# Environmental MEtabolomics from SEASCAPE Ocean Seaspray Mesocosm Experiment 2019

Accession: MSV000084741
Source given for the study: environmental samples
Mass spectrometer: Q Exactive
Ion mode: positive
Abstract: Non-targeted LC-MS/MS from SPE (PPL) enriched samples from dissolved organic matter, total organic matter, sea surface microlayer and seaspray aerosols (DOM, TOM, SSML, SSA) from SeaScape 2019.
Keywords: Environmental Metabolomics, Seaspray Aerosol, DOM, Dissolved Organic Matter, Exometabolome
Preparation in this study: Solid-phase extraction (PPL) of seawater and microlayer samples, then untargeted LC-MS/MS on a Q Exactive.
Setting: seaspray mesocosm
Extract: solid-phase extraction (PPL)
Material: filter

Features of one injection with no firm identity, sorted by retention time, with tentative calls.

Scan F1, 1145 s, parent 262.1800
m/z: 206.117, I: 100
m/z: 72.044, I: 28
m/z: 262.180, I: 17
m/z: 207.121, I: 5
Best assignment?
Main product ions: 206.117 C12H16NO2+, 72.044 C3H6NO+. C16H24NO2+; most likely C16H23NO2 as [M+H]+. No structure assigned.

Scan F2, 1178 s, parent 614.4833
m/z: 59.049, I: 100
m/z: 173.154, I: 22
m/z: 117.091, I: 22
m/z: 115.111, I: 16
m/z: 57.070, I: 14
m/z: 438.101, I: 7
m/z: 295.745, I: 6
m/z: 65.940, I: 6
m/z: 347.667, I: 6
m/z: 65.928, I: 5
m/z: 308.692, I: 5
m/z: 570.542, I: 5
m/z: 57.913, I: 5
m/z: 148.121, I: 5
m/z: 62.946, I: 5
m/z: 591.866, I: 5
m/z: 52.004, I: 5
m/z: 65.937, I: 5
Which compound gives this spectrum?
Tentatively CCCCCCCCCCCCCOCCOCCOCCOCCOCCOCCOCCOCCOCCO or a related isomer (C31H64O10, [M+NH4]+). Class: Organooxygen compounds. This scan alone may not settle the call.
Structure candidates for C31H64O10 [M+NH4]+, most likely first: CCCCCCCCCCCCCOCCOCCOCCOCCOCCOCCOCCOCCOCCO, p=0.08; CCCCCCCCCCOCC(C)OCC(C)OCC(C)OCCOCCOCCOCCOCCOCCO, p=0.06; CCCCCCCOCC(C)OCC(C)OCC(C)OCC(C)OCC(C)OCC(C)OCCOCCOCCO (in silico), p=0.05; other, p=0.81

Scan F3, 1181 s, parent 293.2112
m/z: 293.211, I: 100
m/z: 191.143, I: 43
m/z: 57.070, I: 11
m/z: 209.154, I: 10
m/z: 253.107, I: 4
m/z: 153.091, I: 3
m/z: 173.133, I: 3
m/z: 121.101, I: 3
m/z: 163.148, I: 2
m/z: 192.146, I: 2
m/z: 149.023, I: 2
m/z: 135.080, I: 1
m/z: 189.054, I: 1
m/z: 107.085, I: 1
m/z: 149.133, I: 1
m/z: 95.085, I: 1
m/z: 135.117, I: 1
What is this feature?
C18H29O3+; most likely C18H28O3 as [M+H]+. No structure assigned.

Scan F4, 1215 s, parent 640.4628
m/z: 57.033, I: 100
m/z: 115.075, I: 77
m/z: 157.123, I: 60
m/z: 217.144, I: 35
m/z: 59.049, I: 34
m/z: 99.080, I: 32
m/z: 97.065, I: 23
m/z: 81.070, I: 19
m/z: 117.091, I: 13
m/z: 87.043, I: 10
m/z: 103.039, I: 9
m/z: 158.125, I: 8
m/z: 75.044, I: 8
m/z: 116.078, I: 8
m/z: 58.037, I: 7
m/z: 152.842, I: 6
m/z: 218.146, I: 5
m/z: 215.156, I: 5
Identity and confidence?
Tentative formulas, best first: C32H66NO11+, score 0.58. If right, neutral C32H62O11, [M+NH4]+. Under C32H66NO11+: fragment formulas: 115.075 C6H11O2+, 57.033 C3H5O+.

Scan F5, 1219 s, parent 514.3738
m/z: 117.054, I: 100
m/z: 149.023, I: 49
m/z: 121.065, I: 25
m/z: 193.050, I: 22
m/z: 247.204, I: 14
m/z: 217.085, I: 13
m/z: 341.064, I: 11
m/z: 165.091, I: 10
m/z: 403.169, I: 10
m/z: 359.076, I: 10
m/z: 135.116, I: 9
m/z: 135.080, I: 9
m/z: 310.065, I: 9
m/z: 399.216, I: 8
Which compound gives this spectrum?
Assigned ions: 149.023 C8H5O3+, 121.065 C8H9O+, 117.054 C5H9O3+. C28H52NO7+; most likely C28H48O7 as [M+NH4]+. No structure assigned.
Structure candidates for C28H48O7 [M+NH4]+, most likely first: CCCCCCCCCc1ccc(OCCOCCOCCOCCOCCC(=O)OCC)cc1, p=0.37; other, p=0.63

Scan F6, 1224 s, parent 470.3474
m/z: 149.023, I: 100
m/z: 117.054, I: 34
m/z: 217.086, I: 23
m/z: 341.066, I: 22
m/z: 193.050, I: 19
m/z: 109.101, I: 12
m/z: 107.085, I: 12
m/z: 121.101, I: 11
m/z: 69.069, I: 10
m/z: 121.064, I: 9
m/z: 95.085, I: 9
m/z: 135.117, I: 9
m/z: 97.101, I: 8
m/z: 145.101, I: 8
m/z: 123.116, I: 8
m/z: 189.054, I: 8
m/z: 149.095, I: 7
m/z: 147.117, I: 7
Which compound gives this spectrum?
Fragment formulas: 217.086 C13H13O3+, 149.023 C8H5O3+, 117.054 C5H9O3+. C26H48NO6+; most likely C26H44O6 as [M+NH4]+. No structure assigned.

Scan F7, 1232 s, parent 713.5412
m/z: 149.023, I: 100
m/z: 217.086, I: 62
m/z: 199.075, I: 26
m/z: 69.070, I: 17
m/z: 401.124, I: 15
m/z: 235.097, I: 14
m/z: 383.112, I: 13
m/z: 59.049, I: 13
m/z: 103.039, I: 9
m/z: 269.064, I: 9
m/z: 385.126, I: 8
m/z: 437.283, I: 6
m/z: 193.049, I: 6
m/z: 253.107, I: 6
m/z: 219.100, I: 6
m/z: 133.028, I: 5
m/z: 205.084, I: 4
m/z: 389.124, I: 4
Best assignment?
C37H77O12+; most likely C37H76O12 as [M+H]+. No structure assigned. This scan alone may not settle the call.
Structure candidates for C37H76O12 [M+H]+, most likely first: CCCCOCC(C)OCC(C)OCC(C)OCC(C)OCC(C)OCC(C)OCC(C)OCC(C)OCC(C)OCC(C)OCC(C)O, p=0.25; CCCCOC(C)COC(C)COC(C)COC(C)COC(C)COC(C)COC(C)COC(C)COC(C)COC(C)COC(C)CO, p=0.10; other, p=0.65

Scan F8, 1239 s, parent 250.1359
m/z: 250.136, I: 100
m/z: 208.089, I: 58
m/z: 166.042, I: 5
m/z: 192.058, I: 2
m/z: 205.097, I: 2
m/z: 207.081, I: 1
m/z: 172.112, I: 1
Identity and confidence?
C15H21ClN+; most likely C15H20ClN as [M+H]+. No structure assigned. Class: Indoles and derivatives.

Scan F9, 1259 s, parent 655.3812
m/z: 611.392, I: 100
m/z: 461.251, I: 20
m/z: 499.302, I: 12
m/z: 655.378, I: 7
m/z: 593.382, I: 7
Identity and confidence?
Fragments: 611.392 C35H56NaO7+, 461.251 C24H38NaO7+. Ion formula probably C36H56NaO9+.

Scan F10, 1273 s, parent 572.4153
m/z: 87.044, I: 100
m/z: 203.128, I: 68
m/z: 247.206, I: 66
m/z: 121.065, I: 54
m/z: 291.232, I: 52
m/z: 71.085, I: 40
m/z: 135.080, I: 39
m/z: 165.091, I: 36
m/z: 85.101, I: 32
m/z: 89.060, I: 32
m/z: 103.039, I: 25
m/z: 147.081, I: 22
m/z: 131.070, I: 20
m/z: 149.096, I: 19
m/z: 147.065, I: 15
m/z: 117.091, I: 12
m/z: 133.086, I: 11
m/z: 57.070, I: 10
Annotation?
C31H58NO8+; most likely C31H54O8 as [M+NH4]+. No structure assigned. Class: Phenol ethers.

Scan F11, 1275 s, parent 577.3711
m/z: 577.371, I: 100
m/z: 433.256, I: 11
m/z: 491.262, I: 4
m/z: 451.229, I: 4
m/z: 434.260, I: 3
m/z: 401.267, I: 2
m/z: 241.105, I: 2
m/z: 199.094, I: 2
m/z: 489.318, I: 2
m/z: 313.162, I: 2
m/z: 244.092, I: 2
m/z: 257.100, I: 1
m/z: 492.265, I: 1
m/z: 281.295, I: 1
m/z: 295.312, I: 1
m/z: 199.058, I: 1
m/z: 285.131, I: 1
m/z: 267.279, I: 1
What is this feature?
C31H54NaO8+; most likely C31H54O8 as [M+Na]+. No structure assigned. Class: Phenol ethers. This ion alone may not settle the call.

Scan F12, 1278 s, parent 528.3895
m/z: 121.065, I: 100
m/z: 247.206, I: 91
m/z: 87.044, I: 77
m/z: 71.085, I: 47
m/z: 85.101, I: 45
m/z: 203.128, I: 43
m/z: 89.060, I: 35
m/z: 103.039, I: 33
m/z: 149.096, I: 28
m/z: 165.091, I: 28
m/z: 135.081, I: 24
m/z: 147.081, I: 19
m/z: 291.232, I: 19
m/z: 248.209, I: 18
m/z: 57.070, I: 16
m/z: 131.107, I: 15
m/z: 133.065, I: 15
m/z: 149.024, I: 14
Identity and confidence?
Tentatively CCCCCCCCCc1ccc(OCCOCCOCCOCCOCC(=O)OC(C)(C)C)cc1 or a related isomer (C29H50O7, [M+NH4]+).

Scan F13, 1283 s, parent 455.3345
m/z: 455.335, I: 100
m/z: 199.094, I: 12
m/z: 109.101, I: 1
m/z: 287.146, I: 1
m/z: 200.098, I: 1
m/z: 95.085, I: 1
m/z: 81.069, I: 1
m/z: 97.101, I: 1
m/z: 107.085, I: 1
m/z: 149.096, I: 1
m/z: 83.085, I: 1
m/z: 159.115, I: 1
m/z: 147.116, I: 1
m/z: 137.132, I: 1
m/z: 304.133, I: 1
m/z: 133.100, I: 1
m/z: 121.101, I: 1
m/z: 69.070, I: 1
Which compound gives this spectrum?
Ion formula probably C24H48NaO6+. This scan alone may not settle the call.

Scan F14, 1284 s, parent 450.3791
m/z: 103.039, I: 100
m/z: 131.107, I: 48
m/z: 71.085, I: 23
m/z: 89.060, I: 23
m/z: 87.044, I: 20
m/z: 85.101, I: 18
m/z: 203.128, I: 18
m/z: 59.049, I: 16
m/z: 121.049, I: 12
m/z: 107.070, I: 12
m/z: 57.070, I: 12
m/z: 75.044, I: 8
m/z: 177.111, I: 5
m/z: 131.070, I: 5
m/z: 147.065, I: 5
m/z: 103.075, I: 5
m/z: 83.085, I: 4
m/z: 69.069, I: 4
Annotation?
Ion formula probably C24H52NO6+. This ion alone may not settle the call.

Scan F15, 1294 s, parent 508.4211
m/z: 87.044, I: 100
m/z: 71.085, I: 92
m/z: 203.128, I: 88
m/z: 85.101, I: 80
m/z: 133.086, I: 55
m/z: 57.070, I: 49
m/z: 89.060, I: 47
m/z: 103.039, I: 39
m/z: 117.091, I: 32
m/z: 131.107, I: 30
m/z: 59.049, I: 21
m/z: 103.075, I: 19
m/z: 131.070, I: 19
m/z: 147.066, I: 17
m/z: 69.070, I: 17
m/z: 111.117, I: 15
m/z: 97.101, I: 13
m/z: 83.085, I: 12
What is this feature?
C27H58NO7+; most likely C27H54O7 as [M+NH4]+. No structure assigned.

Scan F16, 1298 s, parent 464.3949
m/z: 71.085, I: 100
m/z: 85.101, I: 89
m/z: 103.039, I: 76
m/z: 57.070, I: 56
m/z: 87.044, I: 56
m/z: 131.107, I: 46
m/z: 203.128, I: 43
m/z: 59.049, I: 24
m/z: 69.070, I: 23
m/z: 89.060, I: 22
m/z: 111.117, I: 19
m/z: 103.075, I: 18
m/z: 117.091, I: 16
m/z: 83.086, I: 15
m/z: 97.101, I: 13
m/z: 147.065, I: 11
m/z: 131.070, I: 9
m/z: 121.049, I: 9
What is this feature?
Tentative formulas, best first: C25H54NO6+, score 0.84. If right, neutral C25H50O6, [M+NH4]+. Small ions: 103.039 C4H7O3+, 85.101 C6H13+, 71.085 C5H11+.

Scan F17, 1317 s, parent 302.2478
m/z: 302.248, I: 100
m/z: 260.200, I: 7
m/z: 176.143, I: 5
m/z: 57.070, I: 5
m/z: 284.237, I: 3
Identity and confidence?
C20H32NO+; most likely C20H31NO as [M+H]+. No structure assigned.

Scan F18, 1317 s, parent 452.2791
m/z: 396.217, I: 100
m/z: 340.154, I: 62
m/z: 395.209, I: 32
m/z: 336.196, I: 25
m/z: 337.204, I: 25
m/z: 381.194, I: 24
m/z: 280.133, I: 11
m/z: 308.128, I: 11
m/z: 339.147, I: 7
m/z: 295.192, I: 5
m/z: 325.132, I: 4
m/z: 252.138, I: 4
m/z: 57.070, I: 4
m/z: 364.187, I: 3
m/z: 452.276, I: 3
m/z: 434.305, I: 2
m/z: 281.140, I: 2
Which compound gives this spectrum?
Tentative formulas, best first: C28H38NO4+, score 0.69. Mass differences fit C4H8 to 396.217.

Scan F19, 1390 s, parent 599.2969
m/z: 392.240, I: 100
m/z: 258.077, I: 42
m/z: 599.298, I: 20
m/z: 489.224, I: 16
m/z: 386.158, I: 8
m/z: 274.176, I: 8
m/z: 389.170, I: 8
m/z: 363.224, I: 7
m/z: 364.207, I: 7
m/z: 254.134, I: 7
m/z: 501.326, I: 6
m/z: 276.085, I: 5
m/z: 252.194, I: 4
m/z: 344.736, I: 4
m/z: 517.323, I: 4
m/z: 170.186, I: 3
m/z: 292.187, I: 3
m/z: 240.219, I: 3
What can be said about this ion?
Main product ions: 489.224 C20H38N2NaO8S+, 258.077 C9H17NNaO4S+, 252.194 C13H27NNaO2+. Ion formula probably C27H48N2NaO9S+.

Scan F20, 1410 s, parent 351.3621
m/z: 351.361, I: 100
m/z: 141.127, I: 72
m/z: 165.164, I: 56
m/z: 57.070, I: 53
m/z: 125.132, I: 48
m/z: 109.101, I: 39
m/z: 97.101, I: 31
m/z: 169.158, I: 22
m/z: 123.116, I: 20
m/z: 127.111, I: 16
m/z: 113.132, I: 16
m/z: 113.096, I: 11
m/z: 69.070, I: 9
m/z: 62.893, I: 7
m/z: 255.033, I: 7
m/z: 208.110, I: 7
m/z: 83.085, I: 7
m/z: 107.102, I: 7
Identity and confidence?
Fragment formulas: 165.164 C12H21+, 141.127 C9H17O+, 125.132 C9H17+, 109.101 C8H13+, 97.101 C7H13+, 57.070 C4H9+. Ion formula probably C24H47O+.

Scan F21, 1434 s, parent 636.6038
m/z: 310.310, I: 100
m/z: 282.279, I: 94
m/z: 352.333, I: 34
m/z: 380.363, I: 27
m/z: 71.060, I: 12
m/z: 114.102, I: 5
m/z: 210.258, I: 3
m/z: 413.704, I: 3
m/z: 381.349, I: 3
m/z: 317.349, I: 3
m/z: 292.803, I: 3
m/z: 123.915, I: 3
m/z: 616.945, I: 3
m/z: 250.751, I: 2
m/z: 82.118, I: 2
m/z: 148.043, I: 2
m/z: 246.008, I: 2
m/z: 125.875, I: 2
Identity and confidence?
Tentative formulas, best first: C39H78N3O3+, score 0.67. If right, neutral C39H77N3O3, [M+H]+. Small ions: 71.060 C3H7N2+.

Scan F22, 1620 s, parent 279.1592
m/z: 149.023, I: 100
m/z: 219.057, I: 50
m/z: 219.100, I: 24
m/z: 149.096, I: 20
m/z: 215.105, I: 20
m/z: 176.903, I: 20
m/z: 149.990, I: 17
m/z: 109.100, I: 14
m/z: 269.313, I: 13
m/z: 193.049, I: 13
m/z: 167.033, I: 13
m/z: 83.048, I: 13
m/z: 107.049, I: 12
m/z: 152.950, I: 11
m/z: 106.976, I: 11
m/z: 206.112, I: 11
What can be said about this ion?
C16H23O4+; most likely C16H22O4 as [M+H]+. No structure assigned.
